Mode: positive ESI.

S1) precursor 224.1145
150.055 1
178.086 2
206.081 3
206.116 1
209.091 39 C8H11N5O2+•
224.114 100 C9H14N5O2+ precursor
Call: C9H14N5O2+; most likely C9H13N5O2 as [M+H]+. No structure assigned. This scan alone may not settle the call. Estimated probability 0.75. RT = 96 s.
Chance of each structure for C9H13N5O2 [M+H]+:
  8-(dimethylamino)-3,7-dimethylpurine-2,6-dione, CN(C)c1nc2c(c(=O)[nH]c(=O)n2C)n1C 0.10
  none of these 0.90

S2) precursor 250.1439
95.049 1 C6H7O+
98.060 4 C5H8NO+
99.044 2 C5H7O2+
111.044 4 C6H7O2+
113.060 3 C6H9O2+
118.050 3 C4H8NO3+
124.076 2 C7H10NO+
126.055 5 C6H8NO2+
138.055 5 C7H8NO2+
140.071 6 C7H10NO2+
141.055 5 C7H9O3+
150.055 2 C8H8NO2+
155.071 2 C8H11O3+
158.081 2 C7H12NO3+
158.097 1 C11H12N+
168.066 3 C8H10NO3+
172.097 2 C8H14NO3+
176.107 2 C11H14NO+
182.082 2 C9H12NO3+
188.126 2
190.086 1 C11H12NO2+
190.123 2 C12H16NO+
197.081 1
200.092 3
204.102 6 C12H14NO2+
204.139 2 C13H18NO+
206.118 3 C12H16NO2+
215.092 1
218.102 5
222.044 2
222.114 1 C12H16NO3+
232.097 10
232.117 4
232.137 3
233.096 1
250.144 100 C14H20NO3+ precursor
Call: Ion formula C14H20NO3+; adduct and structure open. Estimated probability 0.91. RT = 87 s

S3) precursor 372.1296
85.029 39 C4H5O2+
87.044 27 C4H7O2+
97.029 17 C5H5O2+
99.044 20 C5H7O2+
101.060 26 C5H9O2+
111.044 22 C6H7O2+
127.040 14 C6H7O3+
141.055 15 C7H9O3+
145.050 24 C6H9O4+
201.092 20 C13H13O2+
203.071 18 C12H11O3+
217.085 17 C13H13O3+
219.102 15 C13H15O3+
229.086 16 C14H13O3+
231.102 17 C14H15O3+
245.081 25 C14H13O4+
245.117 20 C15H17O3+
255.102 16
263.091 23
273.081 25
273.111 35
290.104 16
291.087 52 C15H15O6+
291.123 37
301.072 16 C16H13O6+
301.108 23
308.114 15 C15H18NO6+
309.099 43
319.082 56 C16H15O7+
319.119 56
336.109 23 C16H18NO7+
337.093 100
337.130 58
354.115 40
355.107 73
355.142 35
Call: Ion formula C16H22NO9+; adduct and structure open. Estimated probability 1.00. RT = 129 s

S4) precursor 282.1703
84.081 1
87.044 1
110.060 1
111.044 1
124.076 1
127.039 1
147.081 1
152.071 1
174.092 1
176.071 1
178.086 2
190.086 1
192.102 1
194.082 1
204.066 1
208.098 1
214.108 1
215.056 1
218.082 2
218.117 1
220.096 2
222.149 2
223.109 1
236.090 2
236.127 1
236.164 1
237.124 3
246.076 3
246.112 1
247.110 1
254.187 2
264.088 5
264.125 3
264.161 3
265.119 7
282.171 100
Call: Ion formula probably C15H24NO4+. RT = 127 s

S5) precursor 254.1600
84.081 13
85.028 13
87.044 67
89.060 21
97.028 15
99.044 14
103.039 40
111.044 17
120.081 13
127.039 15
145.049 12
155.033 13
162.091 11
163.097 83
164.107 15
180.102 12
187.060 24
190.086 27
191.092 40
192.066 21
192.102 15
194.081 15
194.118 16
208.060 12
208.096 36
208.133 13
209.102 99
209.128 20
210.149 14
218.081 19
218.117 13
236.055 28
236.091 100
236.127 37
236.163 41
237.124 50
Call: C10H24NO6+; most likely C10H20O6 as [M+NH4]+. No structure assigned. RT = 110 s

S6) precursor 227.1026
83.086 3
84.045 51 C4H6NO+
100.112 75
116.071 100 C5H10NO2+
121.065 4
124.076 3
138.092 4
164.070 4
164.100 6
166.086 4
167.083 3
167.107 4
168.065 3
168.102 4
181.097 21 C9H13N2O2+
182.045 4
182.081 5 C9H12NO3+
182.118 4
192.065 5 C10H10NO3+
209.092 30 C10H13N2O3+
209.111 8
209.129 4
209.165 26
210.075 3
210.109 4
227.103 42 C10H15N2O4+ precursor
Call: C10H15N2O4+; most likely C10H14N2O4 as [M+H]+. No structure assigned. Likely class: Carboxylic acids and derivatives. This scan alone may not settle the call. Estimated probability 0.77. RT = 108 s

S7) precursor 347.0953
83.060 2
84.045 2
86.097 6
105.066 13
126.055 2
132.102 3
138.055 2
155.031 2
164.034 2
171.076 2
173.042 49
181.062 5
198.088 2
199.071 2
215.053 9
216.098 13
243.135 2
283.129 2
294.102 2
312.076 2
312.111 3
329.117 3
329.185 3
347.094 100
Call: Precursor loses C5H8O4 to 215.053. Fragments with one fitting formula: 132.102 C6H14NO2+, 105.066 C3H9N2O2+, 86.097 C5H12N+, 84.045 C4H6NO+. No confident formula. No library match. RT = 116 s

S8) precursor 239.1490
89.060 100 C4H9O2+ (piece *CCOCCO)
133.086 43 C6H13O3+ (piece *CCOCCOCCO)
151.097 3
177.114 4
193.097 5
221.094 9
221.129 8
Call: Likely pentaethylene glycol, OCCOCCOCCOCCOCCO (C10H22O6, [M+H]+). Estimated probability 0.78. RT = 114 s.
Chance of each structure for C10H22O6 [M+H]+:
  pentaethylene glycol, OCCOCCOCCOCCOCCO 0.78
  none of these 0.22

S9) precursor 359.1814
84.081 5 C5H10N+
86.097 1 C5H12N+
95.049 1 C6H7O+
109.065 1 C7H9O+
110.061 1 C6H8NO+
129.102 8 C6H13N2O+
137.060 1 C8H9O2+
140.071 1 C7H10NO2+
161.096 1 C11H13O+
183.149 1 C10H19N2O+
185.094 1
186.100 4
189.092 1 C12H13O2+
196.133 2 C11H18NO2+
200.116 2
203.071 1
227.139 18 C11H19N2O3+
230.090 1
245.109 2
245.133 1
249.125 1
251.140 1
271.129 14 C12H19N2O5+
278.106 2
296.080 1
296.115 1
300.168 9 C14H24N2O5+•
306.102 2
323.077 1
324.074 2
324.112 4
341.132 1
342.085 1
342.120 3
344.158 6 C15H24N2O7+•
359.183 100 C16H27N2O7+ precursor
Call: Ion formula probably C16H27N2O7+. Another ion of the same compound would help confirm this. Estimated probability 0.55. RT = 118 s

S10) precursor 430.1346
86.097 20
111.044 15 C6H7O2+
141.055 15 C7H9O3+
159.065 19 C7H11O4+
166.073 17
213.091 15 C14H13O2+
243.065 16
243.102 18 C15H15O3+
245.082 16
257.081 22 C15H13O4+
259.097 22 C15H15O4+
271.097 16 C16H15O4+
275.092 17 C15H15O5+
285.076 20 C16H13O5+
285.112 18 C17H17O4+
287.091 16 C16H15O5+
303.087 31 C16H15O6+
303.123 18 C17H19O5+
305.104 18
313.070 17 C17H13O6+
313.107 17
321.098 23 C16H17O7+
331.087 41
331.119 38
349.092 69 C17H17O8+
349.130 20
359.076 26 C18H15O8+
359.114 29
367.101 46
377.084 74
377.125 32
386.209 16
395.096 100
395.137 25
412.123 16 C18H22NO10+
413.108 45 C18H21O11+
Call: C18H24NO11+; most likely C18H20O11 as [M+NH4]+. No structure assigned. Estimated probability 0.92. RT = 99 s

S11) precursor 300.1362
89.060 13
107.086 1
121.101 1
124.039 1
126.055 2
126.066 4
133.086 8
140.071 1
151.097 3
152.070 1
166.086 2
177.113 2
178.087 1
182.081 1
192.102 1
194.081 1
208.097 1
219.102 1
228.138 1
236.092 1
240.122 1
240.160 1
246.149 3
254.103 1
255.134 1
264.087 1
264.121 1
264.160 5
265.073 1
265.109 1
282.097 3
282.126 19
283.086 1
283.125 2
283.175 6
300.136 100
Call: Precursor loses H2O to 282.126. Formula candidates: C14H23NO4P+ (45% of fragment height); C15H23ClNO3+ (48% of fragment height). If right, neutral C14H22NO4P, [M+H]+. Assuming C14H23NO4P+: fragments: 282.126 C14H21NO3P+, 121.101 C9H13+, 107.086 C8H11+. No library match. RT = 99 s

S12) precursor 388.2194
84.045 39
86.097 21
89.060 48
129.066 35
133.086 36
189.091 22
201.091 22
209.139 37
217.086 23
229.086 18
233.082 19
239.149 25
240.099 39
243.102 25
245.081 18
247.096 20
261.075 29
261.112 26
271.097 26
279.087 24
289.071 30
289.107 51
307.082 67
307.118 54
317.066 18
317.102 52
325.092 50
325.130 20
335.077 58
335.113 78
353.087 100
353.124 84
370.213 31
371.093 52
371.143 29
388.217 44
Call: Ion formula C16H30N5O6+; adduct and structure open. This scan alone may not settle the call. Much of the strong signal is not assigned to this ion. RT = 131 s

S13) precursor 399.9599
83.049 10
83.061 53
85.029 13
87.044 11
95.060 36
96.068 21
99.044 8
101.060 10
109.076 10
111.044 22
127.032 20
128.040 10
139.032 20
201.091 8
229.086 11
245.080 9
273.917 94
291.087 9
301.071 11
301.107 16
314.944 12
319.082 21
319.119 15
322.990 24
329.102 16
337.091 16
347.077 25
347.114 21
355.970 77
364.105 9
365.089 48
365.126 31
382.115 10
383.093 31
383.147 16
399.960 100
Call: Precursor loses CO2 to 355.970. Fragments with one fitting formula: 111.044 C6H7O2+, 109.076 C6H9N2+, 101.060 C5H9O2+, 99.044 C5H7O2+, 95.060 C5H7N2+, 87.044 C4H7O2+, 85.029 C4H5O2+, 83.061 C4H7N2+, 83.049 C5H7O+. No confident formula. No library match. RT = 105 s

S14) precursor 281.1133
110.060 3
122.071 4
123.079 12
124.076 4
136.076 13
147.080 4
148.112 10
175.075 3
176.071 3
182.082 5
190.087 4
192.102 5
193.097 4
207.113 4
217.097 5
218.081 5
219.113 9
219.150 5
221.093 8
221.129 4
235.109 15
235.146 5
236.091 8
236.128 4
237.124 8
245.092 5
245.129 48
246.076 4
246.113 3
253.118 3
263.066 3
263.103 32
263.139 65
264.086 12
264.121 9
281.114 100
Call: Ion formula probably C13H17N2O5+. Another ion of the same compound would help confirm this. RT = 107 s

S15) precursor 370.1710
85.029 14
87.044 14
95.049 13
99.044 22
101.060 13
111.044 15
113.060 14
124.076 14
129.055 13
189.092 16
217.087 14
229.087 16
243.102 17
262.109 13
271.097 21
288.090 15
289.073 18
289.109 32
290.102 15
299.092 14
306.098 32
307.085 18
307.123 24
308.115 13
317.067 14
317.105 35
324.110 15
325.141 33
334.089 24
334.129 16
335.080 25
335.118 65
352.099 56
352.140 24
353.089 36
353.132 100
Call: Fragments with one fitting formula: 129.055 C6H9O3+, 124.076 C7H10NO+, 113.060 C6H9O2+, 111.044 C6H7O2+, 101.060 C5H9O2+, 99.044 C5H7O2+, 95.049 C6H7O+, 87.044 C4H7O2+, 85.029 C4H5O2+. No confident formula. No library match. RT = 116 s

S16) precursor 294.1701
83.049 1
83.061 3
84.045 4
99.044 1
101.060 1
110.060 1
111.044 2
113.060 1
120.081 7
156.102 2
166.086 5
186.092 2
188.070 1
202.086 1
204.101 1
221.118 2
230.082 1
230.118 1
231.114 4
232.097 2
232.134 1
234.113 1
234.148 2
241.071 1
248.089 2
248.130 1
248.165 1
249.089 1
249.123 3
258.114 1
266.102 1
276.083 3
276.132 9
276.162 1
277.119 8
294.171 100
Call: Ion formula probably C16H24NO4+. RT = 113 s

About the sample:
Source given for the study: Ocean Environmental Samples
Mass spectrometer: Q Exactive
Method: Q Exactive
Dataset: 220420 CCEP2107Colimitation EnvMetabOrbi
